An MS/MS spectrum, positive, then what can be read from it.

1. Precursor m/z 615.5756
> 89.060 = 138
> 121.064 = 148 <C8H9O+>
> 131.069 = 27
> 133.085 = 251
> 147.081 = 70
> 149.095 = 43 <C8H14NaO+>
> 165.089 = 161
> 177.111 = 144
> 191.107 = 28
> 209.117 = 33
> 211.132 = 33
> 233.190 = 349
> 235.139 = 30
> 277.217 = 397
> 321.242 = 69
> 437.202 = 42
> 491.284 = 52
> 537.335 = 27
> 558.009 = 26
> 559.513 = 83
> 603.403 = 84
> 615.578 = 999 <C38H76N2NaO2+ precursor>
-> Tentatively CCCCCCCCCCCCCCCCCC(=O)NCCNC(=O)CCCCCCCCCCCCCCCCC or a related isomer (C38H76N2O2, [M+Na]+). This ion alone may not settle the call. Eluted at 702 s.

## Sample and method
MS platform: maXis
Study design: Fecal samples from people with HIV who use opioids and methamphetamine were profiled by untargeted metabolomics. Each sample was run with and without a buffer, alongside blanks and standard mixes. The design mainly compares the two preparations.
Run type: blank
Method: C18 RP-UHPLC, Bruker maXis Impact
Project: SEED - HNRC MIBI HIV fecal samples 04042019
